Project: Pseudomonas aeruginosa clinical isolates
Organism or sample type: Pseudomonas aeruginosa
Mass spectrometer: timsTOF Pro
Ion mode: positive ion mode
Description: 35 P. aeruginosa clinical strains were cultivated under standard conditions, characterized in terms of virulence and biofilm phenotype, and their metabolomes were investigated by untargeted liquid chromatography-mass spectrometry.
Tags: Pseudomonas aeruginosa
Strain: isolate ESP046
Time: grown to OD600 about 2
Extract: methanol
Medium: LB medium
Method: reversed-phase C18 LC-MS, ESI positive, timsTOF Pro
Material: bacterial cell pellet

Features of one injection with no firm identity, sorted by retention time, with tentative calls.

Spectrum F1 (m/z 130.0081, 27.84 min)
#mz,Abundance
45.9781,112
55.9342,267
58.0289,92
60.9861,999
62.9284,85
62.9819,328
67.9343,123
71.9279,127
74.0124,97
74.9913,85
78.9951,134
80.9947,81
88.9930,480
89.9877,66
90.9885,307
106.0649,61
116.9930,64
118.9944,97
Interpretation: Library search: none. No confident formula.

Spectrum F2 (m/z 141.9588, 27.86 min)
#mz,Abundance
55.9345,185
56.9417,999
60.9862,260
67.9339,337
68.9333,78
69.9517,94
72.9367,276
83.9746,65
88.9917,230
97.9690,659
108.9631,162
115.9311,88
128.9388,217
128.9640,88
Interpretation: Likely inorganic or metal-containing ion.

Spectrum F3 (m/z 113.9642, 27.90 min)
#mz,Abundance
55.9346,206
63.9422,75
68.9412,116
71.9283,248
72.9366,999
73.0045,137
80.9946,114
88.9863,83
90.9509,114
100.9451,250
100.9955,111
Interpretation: Likely inorganic or metal-containing ion.

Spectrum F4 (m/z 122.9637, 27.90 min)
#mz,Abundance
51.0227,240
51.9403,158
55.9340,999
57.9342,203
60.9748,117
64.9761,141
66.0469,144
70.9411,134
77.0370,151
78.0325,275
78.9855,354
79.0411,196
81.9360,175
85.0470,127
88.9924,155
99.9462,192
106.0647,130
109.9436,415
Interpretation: Likely inorganic or metal-containing ion.

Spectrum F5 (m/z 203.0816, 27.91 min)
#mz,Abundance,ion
51.0238,56,C4H3+ (C7H8N2O2 lost)
54.0336,50,C3H4N+ (C8H7NO2 lost)
75.0217,68,
78.9984,62,
82.0302,58,
84.9630,74,
89.0387,56,C7H5+ (C4H6N2O2 lost)
90.0321,111,
105.0357,56,
116.9785,59,
119.0672,52,
129.0336,56,C9H5O+ (C2H6N2O lost)
131.0710,59,
132.9884,53,
133.0758,56,C8H9N2+ (C3H2O2 lost)
185.0716,999,C11H9N2O+ (H2O lost)
186.0753,149,
203.0811,446,precursor
Interpretation: Tentatively Vasicinone, O=c1c2ccccc2nc2n1CCC2O (C11H10N2O2, [M+H]+).
Ranked candidates for C11H10N2O2 [M+H]+: Vasicinone, O=c1c2ccccc2nc2n1CCC2O, p=0.58; 2-(1H-pyrazin-4-yl)benzoic acid, O=C(O)c1ccccc1N1C=CNC=C1, p=0.04; 3-acetyl-4-methyl-1H-1,8-naphthyridin-2-one, CC(=O)c1c(C)c2cccnc2[nH]c1=O, p=0.03; something else, p=0.35

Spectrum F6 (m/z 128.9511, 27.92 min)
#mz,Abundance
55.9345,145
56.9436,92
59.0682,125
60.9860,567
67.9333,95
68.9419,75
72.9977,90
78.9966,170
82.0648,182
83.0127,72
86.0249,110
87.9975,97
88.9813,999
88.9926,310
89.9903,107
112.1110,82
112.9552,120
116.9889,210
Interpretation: Likely inorganic or metal-containing ion.

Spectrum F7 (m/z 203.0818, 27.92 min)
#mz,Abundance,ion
84.9605,106,
128.9498,45,
175.0496,41,C9H7N2O2+ (C2H4 lost)
185.0712,999,C11H9N2O+ (H2O lost)
186.0745,99,
203.0818,334,precursor
Interpretation: Tentatively Vasicinone, O=c1c2ccccc2nc2n1CCC2O (C11H10N2O2, [M+H]+). A better scan would help confirm this.
Ranked candidates for C11H10N2O2 [M+H]+: Vasicinone, O=c1c2ccccc2nc2n1CCC2O, p=0.54; something else, p=0.46

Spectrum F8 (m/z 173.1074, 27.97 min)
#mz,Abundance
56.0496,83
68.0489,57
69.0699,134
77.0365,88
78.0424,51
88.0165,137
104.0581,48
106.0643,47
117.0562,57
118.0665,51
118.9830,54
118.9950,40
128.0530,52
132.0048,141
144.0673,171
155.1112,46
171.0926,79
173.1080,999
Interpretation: Best ion formula, uncertain: C11H13N2+.

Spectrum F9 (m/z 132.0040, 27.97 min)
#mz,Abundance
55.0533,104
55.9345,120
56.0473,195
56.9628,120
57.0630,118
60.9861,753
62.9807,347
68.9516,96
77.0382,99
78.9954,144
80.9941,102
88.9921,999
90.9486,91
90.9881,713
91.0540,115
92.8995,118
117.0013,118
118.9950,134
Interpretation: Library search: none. No confident formula.

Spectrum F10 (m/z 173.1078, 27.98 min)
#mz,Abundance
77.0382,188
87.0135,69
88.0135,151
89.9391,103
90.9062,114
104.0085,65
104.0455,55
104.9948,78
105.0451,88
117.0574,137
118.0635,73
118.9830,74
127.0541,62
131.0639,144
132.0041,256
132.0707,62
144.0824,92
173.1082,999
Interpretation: Best ion formula, uncertain: C11H13N2+.

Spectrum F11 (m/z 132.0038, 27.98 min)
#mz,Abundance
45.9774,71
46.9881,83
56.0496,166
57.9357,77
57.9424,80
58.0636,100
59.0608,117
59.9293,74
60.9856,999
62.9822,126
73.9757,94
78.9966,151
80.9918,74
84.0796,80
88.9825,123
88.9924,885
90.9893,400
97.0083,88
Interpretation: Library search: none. No confident formula.

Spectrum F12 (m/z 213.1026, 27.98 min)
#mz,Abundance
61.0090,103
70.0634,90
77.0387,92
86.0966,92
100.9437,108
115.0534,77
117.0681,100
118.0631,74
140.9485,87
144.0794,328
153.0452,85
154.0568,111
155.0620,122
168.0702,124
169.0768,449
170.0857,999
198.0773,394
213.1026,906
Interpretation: Composition C13H13N2O+; not identified further. A better scan would help confirm this.

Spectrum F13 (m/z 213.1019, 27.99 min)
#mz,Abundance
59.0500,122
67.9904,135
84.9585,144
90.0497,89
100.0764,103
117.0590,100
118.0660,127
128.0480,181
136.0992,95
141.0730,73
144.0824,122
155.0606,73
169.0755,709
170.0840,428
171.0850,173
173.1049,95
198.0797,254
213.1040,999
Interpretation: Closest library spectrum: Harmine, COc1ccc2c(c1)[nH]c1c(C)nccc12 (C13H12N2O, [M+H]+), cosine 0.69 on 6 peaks; too weak to name it. Ranked ion formulas (unconfirmed): C13H13N2O+ (39% of fragment height). Top candidate: [M+H]+ of C13H12N2O. If C13H13N2O+: fragment formulas: 169.0755 C11H9N2+, 155.0606 C10H7N2+, 118.0660 C8H8N+, 59.0500 C3H7O+.

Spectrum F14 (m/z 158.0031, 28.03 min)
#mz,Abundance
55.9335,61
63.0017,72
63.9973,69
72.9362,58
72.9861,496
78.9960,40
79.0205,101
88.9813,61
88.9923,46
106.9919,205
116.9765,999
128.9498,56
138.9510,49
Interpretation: Likely inorganic or metal-containing ion.

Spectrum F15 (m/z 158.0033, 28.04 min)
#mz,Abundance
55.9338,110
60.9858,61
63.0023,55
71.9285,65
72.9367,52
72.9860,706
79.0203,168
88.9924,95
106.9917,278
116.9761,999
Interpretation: Likely inorganic or metal-containing ion.

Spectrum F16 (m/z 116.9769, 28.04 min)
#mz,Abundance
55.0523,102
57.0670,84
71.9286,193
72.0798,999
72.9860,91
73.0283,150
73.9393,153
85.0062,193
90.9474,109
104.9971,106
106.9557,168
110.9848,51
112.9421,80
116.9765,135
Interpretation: Likely inorganic or metal-containing ion. A better scan would help confirm this.

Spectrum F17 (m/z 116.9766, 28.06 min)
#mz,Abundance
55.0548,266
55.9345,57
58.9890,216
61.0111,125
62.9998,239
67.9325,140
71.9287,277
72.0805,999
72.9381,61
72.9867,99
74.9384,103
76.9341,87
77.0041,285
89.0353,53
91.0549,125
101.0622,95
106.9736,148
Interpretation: Likely inorganic or metal-containing ion. A better scan would help confirm this.

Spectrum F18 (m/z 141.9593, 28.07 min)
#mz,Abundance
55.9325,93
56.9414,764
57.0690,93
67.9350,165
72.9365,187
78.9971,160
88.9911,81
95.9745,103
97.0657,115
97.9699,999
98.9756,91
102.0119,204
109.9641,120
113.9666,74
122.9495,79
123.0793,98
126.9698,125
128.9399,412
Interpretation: Likely inorganic or metal-containing ion.

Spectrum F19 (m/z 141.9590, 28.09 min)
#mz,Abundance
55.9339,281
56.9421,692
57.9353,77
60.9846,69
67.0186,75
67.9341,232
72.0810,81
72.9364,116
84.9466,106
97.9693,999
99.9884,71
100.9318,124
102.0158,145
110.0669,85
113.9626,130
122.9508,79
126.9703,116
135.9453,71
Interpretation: Likely inorganic or metal-containing ion.

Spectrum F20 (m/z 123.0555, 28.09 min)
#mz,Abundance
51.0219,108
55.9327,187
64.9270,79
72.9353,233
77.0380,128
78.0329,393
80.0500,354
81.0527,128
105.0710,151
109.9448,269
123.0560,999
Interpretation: Tentatively Nicotinamide, NC(=O)c1cccnc1 (C6H6N2O, [M+H]+).

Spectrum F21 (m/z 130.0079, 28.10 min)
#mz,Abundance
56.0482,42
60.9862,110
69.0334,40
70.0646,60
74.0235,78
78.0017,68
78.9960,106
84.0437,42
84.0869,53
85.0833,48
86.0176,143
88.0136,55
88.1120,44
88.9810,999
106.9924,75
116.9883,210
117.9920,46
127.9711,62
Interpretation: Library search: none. No confident formula. Mass differences fit CO2 to 86.0176.

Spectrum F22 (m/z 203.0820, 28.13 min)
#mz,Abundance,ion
60.9858,40,
77.0421,65,
79.0294,52,C4H3N2+ (C7H8O2 lost)
82.0277,44,
84.9626,48,
102.0334,42,C7H4N+ (C4H7NO2 lost)
105.0462,61,
117.0578,41,
128.0510,42,
130.0283,55,
130.0642,52,
131.0688,67,
142.9326,41,
159.0531,46,
185.0709,999,C11H9N2O+ (H2O lost)
185.9663,40,
186.0728,122,
203.0821,775,precursor
Interpretation: Tentatively Vasicinone, O=c1c2ccccc2nc2n1CCC2O (C11H10N2O2, [M+H]+). A better scan would help confirm this.
Ranked candidates for C11H10N2O2 [M+H]+: Vasicinone, O=c1c2ccccc2nc2n1CCC2O, p=0.54; something else, p=0.46

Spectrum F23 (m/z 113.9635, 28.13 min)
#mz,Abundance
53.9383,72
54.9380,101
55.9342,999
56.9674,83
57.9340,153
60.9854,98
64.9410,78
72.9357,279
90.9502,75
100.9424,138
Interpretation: Likely inorganic or metal-containing ion.

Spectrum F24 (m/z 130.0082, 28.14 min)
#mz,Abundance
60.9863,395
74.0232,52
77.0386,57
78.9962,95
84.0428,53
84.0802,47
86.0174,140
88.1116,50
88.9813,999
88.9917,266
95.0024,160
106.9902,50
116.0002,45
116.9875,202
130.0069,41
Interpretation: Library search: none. No confident formula. Mass differences fit CO2 to 86.0174.

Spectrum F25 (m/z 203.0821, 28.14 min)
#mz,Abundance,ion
77.0380,251,C6H5+ phenyl
95.0504,43,
103.0559,45,
128.0527,41,
130.0468,63,
130.0664,162,
157.0733,51,
185.0715,999,C11H9N2O+ (H2O lost)
186.0807,52,
189.9199,55,
203.0808,305,precursor
Interpretation: Likely Vasicinone, O=c1c2ccccc2nc2n1CCC2O (C11H10N2O2, [M+H]+). A better scan would help confirm this.
Ranked candidates for C11H10N2O2 [M+H]+: Vasicinone, O=c1c2ccccc2nc2n1CCC2O, p=0.75; something else, p=0.25
